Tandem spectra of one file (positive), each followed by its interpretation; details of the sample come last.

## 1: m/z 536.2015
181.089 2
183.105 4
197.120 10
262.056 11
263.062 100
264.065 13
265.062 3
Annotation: Formula candidates: C22H34NO14+ 0.15. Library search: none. It comes off at 5.0 min.

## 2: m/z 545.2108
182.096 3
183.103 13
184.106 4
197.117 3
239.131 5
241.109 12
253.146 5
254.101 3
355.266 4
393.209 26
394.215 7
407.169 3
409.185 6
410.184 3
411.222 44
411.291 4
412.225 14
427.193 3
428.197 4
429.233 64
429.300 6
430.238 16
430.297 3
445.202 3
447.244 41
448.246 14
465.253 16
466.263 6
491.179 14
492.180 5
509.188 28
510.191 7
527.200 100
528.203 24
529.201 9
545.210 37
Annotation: Mass differences fit H2O to 527.200, 2 H2O to 509.188, 3 H2O to 491.179, SO3 to 465.253. Formula candidates: C31H33N2O5S+ 0.48; C23H37N4O7S2+ 0.09. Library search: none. It comes off at 4.7 min.

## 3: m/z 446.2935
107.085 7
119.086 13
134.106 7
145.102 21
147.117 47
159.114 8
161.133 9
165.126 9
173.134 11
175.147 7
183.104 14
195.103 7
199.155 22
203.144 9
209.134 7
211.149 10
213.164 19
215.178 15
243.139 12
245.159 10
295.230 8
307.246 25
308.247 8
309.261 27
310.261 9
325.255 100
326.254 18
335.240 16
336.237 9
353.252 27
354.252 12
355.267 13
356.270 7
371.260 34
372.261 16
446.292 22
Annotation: Mass differences fit C2H5NO2 to 371.260. Fragments with one fitting formula: 161.133 C12H17+, 147.117 C11H15+, 145.102 C11H13+, 119.086 C9H11+. Formula: undetermined. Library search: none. It comes off at 5.1 min.

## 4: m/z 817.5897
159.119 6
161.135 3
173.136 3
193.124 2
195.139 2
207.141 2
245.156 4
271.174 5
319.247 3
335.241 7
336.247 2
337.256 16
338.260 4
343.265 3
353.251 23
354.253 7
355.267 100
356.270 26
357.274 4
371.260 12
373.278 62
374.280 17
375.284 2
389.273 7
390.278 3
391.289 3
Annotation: The ion is C48H81O10+. Some main peaks are unassigned, so the spectrum may be mixed. It comes off at 4.9 min.

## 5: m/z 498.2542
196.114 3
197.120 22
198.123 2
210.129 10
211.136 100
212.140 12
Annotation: Formula candidates: C25H40NO7S+ 0.11. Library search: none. It comes off at 5.0 min.

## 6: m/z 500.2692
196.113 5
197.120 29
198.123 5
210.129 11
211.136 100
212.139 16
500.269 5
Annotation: Best ion formula, uncertain: C28H38NO7+. A better scan would help confirm this. It comes off at 5.1 min.
Peak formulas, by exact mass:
196.113 C14H14N+
210.129 C15H16N+
500.269 precursor

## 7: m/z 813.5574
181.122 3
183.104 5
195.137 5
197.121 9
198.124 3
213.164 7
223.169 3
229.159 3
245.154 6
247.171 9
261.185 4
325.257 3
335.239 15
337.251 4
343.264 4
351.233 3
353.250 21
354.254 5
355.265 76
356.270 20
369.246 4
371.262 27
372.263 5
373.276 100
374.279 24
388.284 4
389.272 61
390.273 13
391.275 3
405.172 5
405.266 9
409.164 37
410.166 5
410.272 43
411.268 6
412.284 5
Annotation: Best ion formula, uncertain: C48H77O10+. This ion alone may not settle the call. It comes off at 5.2 min.
Peak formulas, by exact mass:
195.137 C12H19O2+
213.164 C16H21+
245.154 C16H21O2+
247.171 C16H23O2+
261.185 C17H25O2+
335.239 C24H31O+
343.264 C23H35O2+
353.250 C17H37O7+
355.265 C24H35O2+
373.276 C24H37O3+
405.266 C24H37O5+
409.164 C24H25O6+
411.268 C30H35O+

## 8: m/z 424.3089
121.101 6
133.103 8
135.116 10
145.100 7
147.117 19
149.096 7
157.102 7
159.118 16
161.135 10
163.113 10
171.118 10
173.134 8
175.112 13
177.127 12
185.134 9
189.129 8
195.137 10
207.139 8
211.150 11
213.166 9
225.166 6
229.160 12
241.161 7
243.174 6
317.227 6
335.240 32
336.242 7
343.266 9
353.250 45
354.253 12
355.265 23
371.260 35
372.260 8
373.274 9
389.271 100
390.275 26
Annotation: Ion C24H42NO5+, likely [M+NH4]+ of C24H38O5; structure open. It comes off at 5.2 min.
Peak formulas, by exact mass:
121.101 C9H13+
135.116 C10H15+
145.100 C11H13+
147.117 C11H15+
149.096 C10H13O+
157.102 C12H13+
163.113 C11H15O+
171.118 C13H15+
175.112 C12H15O+
177.127 C12H17O+
195.137 C12H19O2+
207.139 C13H19O2+
353.250 C24H33O2+ (H9NO3 lost)
371.260 C24H35O3+ (2 H2O + NH3 lost)
389.271 C24H37O4+ (H2O + NH3 lost)
Possible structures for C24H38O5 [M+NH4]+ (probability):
15% CC(CCC(=O)O)C1CCC2C3C(O)C(=O)C4CC(O)CCC4(C)C3CCC12C
4% CC(CCC(=O)O)C1CCC2C3OC(=O)CC4CC(O)CCC4(C)C3CCC12C
4% 2beta,3beta-Dihydroxy-6-oxo-5alpha-cholan-24-oic Acid, CC(CCC(=O)O)C1CCC2C3CC(=O)C4CC(O)C(O)CC4(C)C3CCC12C
77% something else

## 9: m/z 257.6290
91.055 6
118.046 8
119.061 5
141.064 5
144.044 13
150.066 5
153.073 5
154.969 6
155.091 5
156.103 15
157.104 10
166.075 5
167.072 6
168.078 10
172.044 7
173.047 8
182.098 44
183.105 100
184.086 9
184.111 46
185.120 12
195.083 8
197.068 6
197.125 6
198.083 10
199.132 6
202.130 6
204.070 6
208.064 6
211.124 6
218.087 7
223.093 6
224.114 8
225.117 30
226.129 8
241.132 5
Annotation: Formula: undetermined. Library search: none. It comes off at 4.9 min.

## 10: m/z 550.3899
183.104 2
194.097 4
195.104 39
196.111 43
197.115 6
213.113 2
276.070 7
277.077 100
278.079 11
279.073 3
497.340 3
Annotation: Best ion formula, uncertain: C30H52N3O6+. A better scan would help confirm this. It comes off at 5.1 min.

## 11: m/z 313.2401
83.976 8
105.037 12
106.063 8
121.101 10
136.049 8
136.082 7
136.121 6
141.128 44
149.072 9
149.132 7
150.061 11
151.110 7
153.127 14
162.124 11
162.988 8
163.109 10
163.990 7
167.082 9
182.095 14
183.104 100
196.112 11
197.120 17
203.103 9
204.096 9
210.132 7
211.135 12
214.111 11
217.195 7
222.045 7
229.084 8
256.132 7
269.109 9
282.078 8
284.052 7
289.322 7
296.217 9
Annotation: Best ion formula, uncertain: C18H33O4+. A better scan would help confirm this. Some main peaks are unassigned, so the spectrum may be mixed. It comes off at 5.1 min.

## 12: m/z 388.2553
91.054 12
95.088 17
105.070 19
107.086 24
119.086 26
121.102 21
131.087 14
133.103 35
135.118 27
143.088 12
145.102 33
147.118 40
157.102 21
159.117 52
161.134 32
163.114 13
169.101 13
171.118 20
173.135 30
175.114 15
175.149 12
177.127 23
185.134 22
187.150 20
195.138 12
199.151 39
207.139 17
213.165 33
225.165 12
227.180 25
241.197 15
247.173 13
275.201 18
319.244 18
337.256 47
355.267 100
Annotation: Fragments with one fitting formula: 169.101 C13H13+, 159.117 C12H15+, 157.102 C12H13+, 147.118 C11H15+, 145.102 C11H13+, 121.102 C9H13+, 119.086 C9H11+, 107.086 C8H11+, 105.070 C8H9+, 91.054 C7H7+. Formula: undetermined. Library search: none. It comes off at 5.0 min.

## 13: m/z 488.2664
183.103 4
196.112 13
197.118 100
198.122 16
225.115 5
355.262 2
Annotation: Best ion formula, uncertain: C27H38NO7+. A better scan would help confirm this. It comes off at 4.7 min.
Peak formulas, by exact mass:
196.112 C14H14N+
197.118 C11H17O3+

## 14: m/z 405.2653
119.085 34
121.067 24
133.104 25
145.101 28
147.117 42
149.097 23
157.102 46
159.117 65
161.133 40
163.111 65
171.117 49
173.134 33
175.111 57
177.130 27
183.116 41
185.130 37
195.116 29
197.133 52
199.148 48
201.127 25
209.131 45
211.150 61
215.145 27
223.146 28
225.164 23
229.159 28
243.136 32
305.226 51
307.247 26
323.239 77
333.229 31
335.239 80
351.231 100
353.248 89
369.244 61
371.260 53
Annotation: The ion is C24H37O5+. A better scan would help confirm this. It comes off at 4.7 min.
Peak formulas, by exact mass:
119.085 C9H11+
145.101 C11H13+
147.117 C11H15+
149.097 C10H13O+
157.102 C12H13+
159.117 C12H15+
161.133 C12H17+
163.111 C11H15O+
171.117 C13H15+
173.134 C13H17+
175.111 C12H15O+
183.116 C14H15+
195.116 C15H15+
197.133 C15H17+
199.148 C15H19+
201.127 C14H17O+
209.131 C16H17+
215.145 C15H19O+
225.164 C17H21+
229.159 C16H21O+
243.136 C16H19O2+
305.226 C23H29+
323.239 C23H31O+ (CH6O4 lost)
351.231 C24H31O2+ (3 H2O lost)
369.244 C24H33O3+ (2 H2O lost)
Possible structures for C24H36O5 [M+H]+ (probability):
7% CC(CCC(=O)O)C1CC(=O)C2=C3CCC4CC(O)CCC4(C)C3CC(O)C21C
6% 3alpha,12alpha-Dihydroxy-6-oxo-5beta-chol-7-en-24-oic Acid, CC(CCC(=O)O)C1CCC2C3=CC(=O)C4CC(O)CCC4(C)C3CC(O)C21C
3% CC(CCC(=O)O)C1CCC2C3C(=CC(O)C12C)C1(C)CCC(O)CC1=CC3O
3% 6beta,12alpha-Dihydroxy-3-oxochol-4-en-24-oic Acid, CC(CCC(=O)O)C1CCC2C3CC(O)C4=CC(=O)CCC4(C)C3CC(O)C12C
3% 7alpha,12alpha-dihydroxy-3-oxochol-4-en-24-oate, CC(CCC(=O)O)C1CCC2C3C(O)CC4=CC(=O)CCC4(C)C3CC(O)C12C
78% something else

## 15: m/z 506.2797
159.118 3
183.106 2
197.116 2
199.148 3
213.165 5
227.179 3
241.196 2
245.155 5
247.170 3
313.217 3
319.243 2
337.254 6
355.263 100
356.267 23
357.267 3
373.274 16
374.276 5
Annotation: Ion C24H44NO8S+, likely [M+NH4]+ of C24H40O8S; structure open. A better scan would help confirm this. It comes off at 4.6 min.
Peak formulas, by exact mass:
337.254 C21H37OS+
355.263 C21H39O2S+
373.274 C21H41O3S+
Possible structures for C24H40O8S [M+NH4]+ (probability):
18% Cholic acid 3-sulfate, CC(CCC(=O)O)C1CCC2C3C(O)CC4CC(OS(=O)(=O)O)CCC4(C)C3CC(O)C12C
3% CC(CCC(=O)OS(=O)(=O)O)C1CCC2C3C(O)CC4CC(O)CCC4(C)C3CC(O)C12C
79% something else

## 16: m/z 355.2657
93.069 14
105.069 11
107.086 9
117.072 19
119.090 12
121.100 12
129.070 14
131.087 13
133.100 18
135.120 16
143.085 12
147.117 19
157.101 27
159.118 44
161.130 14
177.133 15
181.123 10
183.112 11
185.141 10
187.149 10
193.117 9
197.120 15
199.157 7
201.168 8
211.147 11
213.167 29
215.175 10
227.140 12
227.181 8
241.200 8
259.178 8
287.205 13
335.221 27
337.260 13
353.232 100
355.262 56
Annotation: Best ion formula, uncertain: C24H35O2+. It comes off at 5.0 min.

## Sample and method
Source: Mus musculus
Acquired on: impact
Sample metadata: material: caecum tissue; health: healthy; method: C18 RP-UHPLC, Bruker Maxis Impact, positive ESI; extract: methanol-water (1:1)
Dataset: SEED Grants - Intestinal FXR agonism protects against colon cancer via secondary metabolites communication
